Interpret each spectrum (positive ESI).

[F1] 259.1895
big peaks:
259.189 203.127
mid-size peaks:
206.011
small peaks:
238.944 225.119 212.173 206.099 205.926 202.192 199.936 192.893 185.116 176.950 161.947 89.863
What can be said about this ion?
Likely formula C14H26O4 ([M+H]+, ion C14H27O4+). This scan alone may not settle the call. RT 30.3 min.
Possible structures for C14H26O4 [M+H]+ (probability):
- 7% dibutyladipate, CCCCOC(=O)CCCCC(=O)OCCCC
- 3% Diisobutyl adipate, CC(C)COC(=O)CCCCC(=O)OCC(C)C
- 3% 10-butoxy-10-oxodecanoic acid, CCCCOC(=O)CCCCCCCCC(=O)O (in silico)
- 87% none of these
Fragment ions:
- 185.116: C10H17O3+ (C4H10O lost)
- 203.127: C10H19O4+ (C4H8 lost)
- 259.189: precursor

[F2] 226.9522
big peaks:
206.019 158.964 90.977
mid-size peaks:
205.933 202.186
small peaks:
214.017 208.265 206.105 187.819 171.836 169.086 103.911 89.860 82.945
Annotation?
Likely inorganic or metal-containing ion. RT 37.8 min.

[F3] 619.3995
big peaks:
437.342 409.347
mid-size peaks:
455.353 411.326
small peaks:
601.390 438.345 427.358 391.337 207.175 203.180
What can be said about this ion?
Tentatively 3-O-cis-Coumaroylmaslinic acid, CC1(C)CCC2(C(=O)O)CCC3(C)C(=CCC4C5(C)CC(O)C(OC(=O)C=Cc6ccc(O)cc6)C(C)(C)C5CCC43C)C2C1 or a related isomer (C39H54O6, [M+H]+). RT 26.7 min.
Possible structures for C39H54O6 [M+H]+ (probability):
- 16% CC1CCC2(C(=O)O)CCC3(C)C(=CCC4C5(C)CC(O)C(OC(=O)C=Cc6ccc(O)cc6)C(C)(C)C5CCC43C)C2C1C
- 10% 3-O-cis-Coumaroylmaslinic acid, CC1(C)CCC2(C(=O)O)CCC3(C)C(=CCC4C5(C)CC(O)C(OC(=O)C=Cc6ccc(O)cc6)C(C)(C)C5CCC43C)C2C1
- 5% coumaroylhederagenin, CC1(C)CCC2(C(=O)O)CCC3(C)C(=CCC4C5(C)CCC(O)C(C)(COC(=O)C=Cc6ccc(O)cc6)C5CCC43C)C2C1
- 69% none of these
Fragment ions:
- 203.180: C15H23+
- 207.175: C14H23O+
- 391.337: C29H43+
- 409.347: C29H45O+
- 411.326: C28H43O2+
- 427.358: C29H47O2+
- 437.342: C30H45O2+
- 455.353: C30H47O3+
- 601.390: C39H53O5+ (H2O lost)

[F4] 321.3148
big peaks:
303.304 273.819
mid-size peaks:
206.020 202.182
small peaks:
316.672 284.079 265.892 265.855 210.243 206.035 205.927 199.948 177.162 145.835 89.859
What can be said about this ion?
Tentative composition C22H41O+. This ion alone may not settle the call. RT 37.3 min.
Fragment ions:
- 303.304: C22H39+ (H2O lost)

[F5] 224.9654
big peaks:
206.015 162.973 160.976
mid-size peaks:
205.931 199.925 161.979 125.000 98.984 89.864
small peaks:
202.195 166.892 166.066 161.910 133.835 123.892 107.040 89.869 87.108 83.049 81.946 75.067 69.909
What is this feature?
Likely inorganic or metal-containing ion. RT 38.6 min.

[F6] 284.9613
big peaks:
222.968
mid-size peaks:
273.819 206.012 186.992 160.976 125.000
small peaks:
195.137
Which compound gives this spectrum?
Tentative composition C6H13Cl3O4P+. This spectrum alone may not be enough to confirm it. RT 27.8 min.
Possible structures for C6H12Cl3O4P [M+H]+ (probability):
- 51% Tris(2-chloroethyl) phosphate, O=P(OCCCl)(OCCCl)OCCCl
- 49% none of these

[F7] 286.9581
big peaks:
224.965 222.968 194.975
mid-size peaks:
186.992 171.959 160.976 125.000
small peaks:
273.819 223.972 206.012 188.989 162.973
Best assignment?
Likely inorganic or metal-containing ion. RT 38.5 min.

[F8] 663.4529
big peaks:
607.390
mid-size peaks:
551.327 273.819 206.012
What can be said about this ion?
Likely Tris(2,4-di-tert-butylphenyl)phosphate, CC(C)(C)c1ccc(OP(=O)(Oc2ccc(C(C)(C)C)cc2C(C)(C)C)Oc2ccc(C(C)(C)C)cc2C(C)(C)C)c(C(C)(C)C)c1 (C42H63O4P, [M+H]+). This scan alone may not settle the call. RT 36.4 min.
Possible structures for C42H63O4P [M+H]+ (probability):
- 82% Tris(2,4-di-tert-butylphenyl)phosphate, CC(C)(C)c1ccc(OP(=O)(Oc2ccc(C(C)(C)C)cc2C(C)(C)C)Oc2ccc(C(C)(C)C)cc2C(C)(C)C)c(C(C)(C)C)c1
- 18% none of these
Fragment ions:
- 551.327: C34H48O4P+
- 607.390: C38H56O4P+ (C4H8 lost)

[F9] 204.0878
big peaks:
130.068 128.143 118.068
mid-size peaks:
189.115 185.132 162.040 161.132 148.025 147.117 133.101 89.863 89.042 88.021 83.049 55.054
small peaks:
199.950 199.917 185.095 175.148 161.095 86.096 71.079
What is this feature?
Tentative composition C9H18NS2+. This spectrum alone may not be enough to confirm it. RT 28.7 min.
Fragment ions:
- 55.054: C4H7+
- 86.096: C5H12N+
- 88.021: C3H6NS+
- 89.042: C4H9S+
- 118.068: C5H12NS+ (C4H6S lost)
- 128.143: C8H18N+ (CS2 lost)
- 130.068: C6H12NS+ (C3H6S lost)
- 148.025: C5H10NS2+ (C4H8 lost)
- 162.040: C6H12NS2+ (C3H6 lost)

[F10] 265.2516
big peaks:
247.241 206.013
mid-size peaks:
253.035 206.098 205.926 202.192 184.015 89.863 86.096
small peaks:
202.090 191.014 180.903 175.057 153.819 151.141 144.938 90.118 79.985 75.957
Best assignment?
Losses from the precursor: H2O to 247.241. No formula scored well. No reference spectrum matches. RT 30.6 min.

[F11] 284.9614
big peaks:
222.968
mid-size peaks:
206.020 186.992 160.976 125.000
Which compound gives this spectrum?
Tentative composition C6H13Cl3O4P+. This spectrum alone may not be enough to confirm it. RT 27.2 min.
Possible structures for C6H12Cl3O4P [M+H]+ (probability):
- 51% Tris(2-chloroethyl) phosphate, O=P(OCCCl)(OCCCl)OCCCl
- 49% none of these

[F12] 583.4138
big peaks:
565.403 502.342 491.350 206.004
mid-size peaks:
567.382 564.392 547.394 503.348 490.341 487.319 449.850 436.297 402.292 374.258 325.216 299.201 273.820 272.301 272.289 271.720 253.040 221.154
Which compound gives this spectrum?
Losses from the precursor: H2O to 565.403. Ranked ion formulas (unconfirmed): C32H59N2O5S+ 0.17. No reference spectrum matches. RT 33.3 min.

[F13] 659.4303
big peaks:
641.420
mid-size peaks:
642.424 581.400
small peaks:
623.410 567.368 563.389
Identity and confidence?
[M+H]+ of C42H58O6; best candidate, uncertain: Fucoxanthin, CC(=O)OC1CC(C)(C)C(=C=CC(C)=CC=CC(C)=CC=CC=C(C)C=CC=C(C)C(=O)CC23OC2(C)CC(O)CC3(C)C)C(C)(O)C1. Class: Prenol lipids. RT 29.4 min.
Possible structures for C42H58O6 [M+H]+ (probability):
- 69% Fucoxanthin, CC(=O)OC1CC(C)(C)C(=C=CC(C)=CC=CC(C)=CC=CC=C(C)C=CC=C(C)C(=O)CC23OC2(C)CC(O)CC3(C)C)C(C)(O)C1
- 4% CC(=O)OC1CC(O)C(=C=C(C)C(C)=CC=CC(C)=CC=CC=C(C)C=CC=C(C)C(=O)CC23OC2(C)CC(O)CC3(C)C)C(C)(C)C1
- 3% CC(=O)OC1CC(C)(C)C(=CCC(C)=CC=CC(C)=CC=CC=C(C)C=CC=C(C)C(=O)CC23OC2(C)CC(O)CC32CC2)C(C)(O)C1
- 24% none of these
Fragment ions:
- 563.389: C40H51O2+ (C2H8O4 lost)
- 567.368: C35H51O6+ (C7H8 lost)
- 581.400: C40H53O3+ (C2H6O3 lost)
- 623.410: C42H55O4+ (2 H2O lost)
- 641.420: C42H57O5+ (H2O lost)

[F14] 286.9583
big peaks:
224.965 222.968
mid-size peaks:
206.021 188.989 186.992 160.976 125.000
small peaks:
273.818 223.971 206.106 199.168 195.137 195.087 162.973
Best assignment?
Tentative composition C6H13Cl3O4P+. What was isolated is the M+2 isotope of that ion. RT 27.2 min.

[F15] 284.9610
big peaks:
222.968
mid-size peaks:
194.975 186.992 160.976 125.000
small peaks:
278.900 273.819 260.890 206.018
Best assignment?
Tentatively Tris(2-chloroethyl) phosphate, O=P(OCCCl)(OCCCl)OCCCl or a related isomer (C6H12Cl3O4P, [M+H]+). RT 38.8 min.
Possible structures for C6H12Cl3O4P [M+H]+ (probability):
- 42% Tris(2-chloroethyl) phosphate, O=P(OCCCl)(OCCCl)OCCCl
- 58% none of these
Fragment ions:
- 194.975: C3H10Cl2O3P+ (C3H3ClO lost)

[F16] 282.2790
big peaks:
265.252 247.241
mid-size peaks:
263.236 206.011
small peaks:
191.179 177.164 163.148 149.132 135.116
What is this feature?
Composition C18H36NO+; not identified further. RT 30.5 min.

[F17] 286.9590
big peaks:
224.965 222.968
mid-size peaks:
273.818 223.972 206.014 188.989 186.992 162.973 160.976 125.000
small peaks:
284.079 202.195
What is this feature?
Likely inorganic or metal-containing ion. RT 28.2 min.

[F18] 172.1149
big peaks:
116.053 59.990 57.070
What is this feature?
Likely formula C9H17NS ([M+H]+, ion C9H18NS+). RT 28.7 min.
Possible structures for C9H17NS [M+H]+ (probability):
- 13% CC1=NC(CC(C)C)SC1C
- 87% none of these
Fragment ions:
- 57.070: C4H9+
- 59.990: CH2NS+
- 116.053: C5H10NS+ (C4H8 lost)

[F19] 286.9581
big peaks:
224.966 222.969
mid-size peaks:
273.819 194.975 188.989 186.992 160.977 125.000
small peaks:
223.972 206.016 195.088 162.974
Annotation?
Tentative composition C6H13Cl3O4P+. What was isolated is the M+2 isotope of that ion. RT 39.0 min.

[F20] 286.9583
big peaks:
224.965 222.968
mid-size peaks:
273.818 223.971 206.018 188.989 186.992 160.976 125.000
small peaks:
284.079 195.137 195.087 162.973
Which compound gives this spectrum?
Tentative composition C6H13Cl3O4P+. What was isolated is the M+2 isotope of that ion. RT 27.9 min.

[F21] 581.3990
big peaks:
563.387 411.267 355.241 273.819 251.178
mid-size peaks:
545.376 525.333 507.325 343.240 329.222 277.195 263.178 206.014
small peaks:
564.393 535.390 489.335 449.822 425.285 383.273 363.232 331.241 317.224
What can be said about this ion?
Likely formula C40H52O3 ([M+H]+, ion C40H53O3+). RT 31.9 min.
Fragment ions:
- 251.178: C19H23+
- 277.195: C21H25+
- 363.232: C25H31O2+
- 383.273: C29H35+
- 411.267: C30H35O+
- 425.285: C31H37O+
- 489.335: C33H45O3+ (C7H8 lost)
- 507.325: C36H43O2+ (C4H10O lost)
- 563.387: C40H51O2+ (H2O lost)

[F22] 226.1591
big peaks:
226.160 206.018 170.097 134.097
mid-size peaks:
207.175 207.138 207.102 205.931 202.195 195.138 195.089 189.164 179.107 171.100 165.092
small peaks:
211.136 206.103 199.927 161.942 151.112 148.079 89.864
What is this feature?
Composition C16H20N+; not identified further. RT 27.0 min.

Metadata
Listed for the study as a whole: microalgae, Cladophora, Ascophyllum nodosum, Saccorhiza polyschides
Mass spectrometer: LTQ Orbitrap
Material: microalgal culture extract
Extract: ethyl acetate
Strain: CCAP 927-1
Project: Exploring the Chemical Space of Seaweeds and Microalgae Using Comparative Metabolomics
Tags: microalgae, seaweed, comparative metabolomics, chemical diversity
